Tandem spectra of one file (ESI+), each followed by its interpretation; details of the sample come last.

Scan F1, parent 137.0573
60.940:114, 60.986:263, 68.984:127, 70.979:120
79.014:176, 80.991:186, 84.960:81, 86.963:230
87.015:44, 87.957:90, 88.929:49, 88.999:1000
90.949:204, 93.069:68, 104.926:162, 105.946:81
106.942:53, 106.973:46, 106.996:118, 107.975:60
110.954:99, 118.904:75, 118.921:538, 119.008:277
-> The ion is C6H10NaO2+. Another ion of the same compound would help confirm this. Some main peaks are unassigned, so the spectrum may be mixed. Retention time: 364 s.

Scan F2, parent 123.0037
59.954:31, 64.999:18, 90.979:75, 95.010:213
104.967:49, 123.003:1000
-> Reads as inorganic or metal-containing ion. A better scan would help confirm this. Retention time: 322 s.

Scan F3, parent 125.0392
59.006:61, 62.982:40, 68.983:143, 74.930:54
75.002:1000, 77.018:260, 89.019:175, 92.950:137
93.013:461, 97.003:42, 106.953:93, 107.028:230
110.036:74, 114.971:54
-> Probably not a sample metabolite as such: aluminium adduct ion, AlC2H10O4+. Retention time: 345 s.

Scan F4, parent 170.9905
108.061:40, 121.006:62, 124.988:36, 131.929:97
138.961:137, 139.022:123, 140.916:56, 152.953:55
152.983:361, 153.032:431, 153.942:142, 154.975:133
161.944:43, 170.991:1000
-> Ion formula probably C4H4NaO6+. Retention time: 341 s.

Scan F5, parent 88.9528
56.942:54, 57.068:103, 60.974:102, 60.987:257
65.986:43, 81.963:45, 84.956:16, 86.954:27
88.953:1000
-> Reads as inorganic or metal-containing ion. A better scan would help confirm this. Retention time: 347 s.

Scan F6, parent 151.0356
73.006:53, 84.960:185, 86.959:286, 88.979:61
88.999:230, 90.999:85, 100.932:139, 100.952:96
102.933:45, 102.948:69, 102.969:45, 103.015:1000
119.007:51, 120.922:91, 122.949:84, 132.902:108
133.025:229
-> Losses from the precursor: H2O to 133.025. Ranked ion formulas (unconfirmed): C3H7N2O5+ (score 0.41, explains 29%). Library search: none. Retention time: 369 s.

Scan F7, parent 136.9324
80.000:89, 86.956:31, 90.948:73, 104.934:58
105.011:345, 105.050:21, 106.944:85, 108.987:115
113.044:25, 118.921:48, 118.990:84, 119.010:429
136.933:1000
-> Reads as inorganic or metal-containing ion. A better scan would help confirm this. Retention time: 373 s.

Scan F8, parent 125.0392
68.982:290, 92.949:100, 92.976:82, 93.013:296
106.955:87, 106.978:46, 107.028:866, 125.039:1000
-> Probably not a sample metabolite as such: aluminium adduct ion, AlC2H10O4+. Retention time: 377 s.

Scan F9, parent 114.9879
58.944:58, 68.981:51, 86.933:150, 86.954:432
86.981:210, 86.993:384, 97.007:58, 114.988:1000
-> Reads as inorganic or metal-containing ion. A better scan would help confirm this. Retention time: 347 s.

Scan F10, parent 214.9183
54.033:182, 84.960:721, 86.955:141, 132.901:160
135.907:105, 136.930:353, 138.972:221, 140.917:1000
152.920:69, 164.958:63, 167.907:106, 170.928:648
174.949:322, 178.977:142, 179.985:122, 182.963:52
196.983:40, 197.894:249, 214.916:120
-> Reads as inorganic or metal-containing ion. Retention time: 346 s.

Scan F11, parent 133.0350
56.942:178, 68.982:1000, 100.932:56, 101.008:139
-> Probably not a sample metabolite as such: magnesium adduct ion, MgC3H9O4+. Retention time: 377 s.

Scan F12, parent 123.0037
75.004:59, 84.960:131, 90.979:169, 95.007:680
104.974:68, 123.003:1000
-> Reads as inorganic or metal-containing ion. Retention time: 383 s.

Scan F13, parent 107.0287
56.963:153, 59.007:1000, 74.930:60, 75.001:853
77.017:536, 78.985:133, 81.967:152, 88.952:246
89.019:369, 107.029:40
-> Losses from the precursor: H2O to 89.019, CH2O to 77.017, CH4O to 75.001. Formula: undetermined. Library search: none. Retention time: 336 s.

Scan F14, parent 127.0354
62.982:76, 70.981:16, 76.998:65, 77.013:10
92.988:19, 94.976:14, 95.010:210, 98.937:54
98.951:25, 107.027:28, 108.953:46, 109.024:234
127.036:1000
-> Probably not a sample metabolite as such: magnesium adduct ion, MgC3H7N2O2+. A better scan would help confirm this. Retention time: 324 s.

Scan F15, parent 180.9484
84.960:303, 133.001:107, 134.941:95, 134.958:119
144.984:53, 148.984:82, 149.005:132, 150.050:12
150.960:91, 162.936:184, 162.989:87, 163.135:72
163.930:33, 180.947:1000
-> Reads as inorganic or metal-containing ion. A better scan would help confirm this. Retention time: 340 s.

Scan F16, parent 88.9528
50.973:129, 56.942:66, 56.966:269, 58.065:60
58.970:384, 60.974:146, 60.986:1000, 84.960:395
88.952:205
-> Reads as inorganic or metal-containing ion. Retention time: 379 s.

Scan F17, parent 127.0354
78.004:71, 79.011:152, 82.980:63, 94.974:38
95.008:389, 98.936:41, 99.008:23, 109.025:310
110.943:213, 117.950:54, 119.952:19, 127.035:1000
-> Probably not a sample metabolite as such: magnesium adduct ion, MgC3H7N2O2+. A better scan would help confirm this. Retention time: 355 s.

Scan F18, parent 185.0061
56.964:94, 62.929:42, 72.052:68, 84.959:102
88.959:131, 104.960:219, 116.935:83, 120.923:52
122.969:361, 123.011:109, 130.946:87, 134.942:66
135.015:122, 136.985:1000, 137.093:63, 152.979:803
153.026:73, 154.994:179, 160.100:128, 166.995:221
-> Reads as inorganic or metal-containing ion. Retention time: 349 s.

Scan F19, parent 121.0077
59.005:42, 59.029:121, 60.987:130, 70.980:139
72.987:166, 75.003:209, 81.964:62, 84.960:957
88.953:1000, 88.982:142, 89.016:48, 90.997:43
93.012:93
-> Reads as inorganic or metal-containing ion. A better scan would help confirm this. Retention time: 339 s.

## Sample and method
Instrument: 6545 Q-TOF LC/MS
Run type: blank
Data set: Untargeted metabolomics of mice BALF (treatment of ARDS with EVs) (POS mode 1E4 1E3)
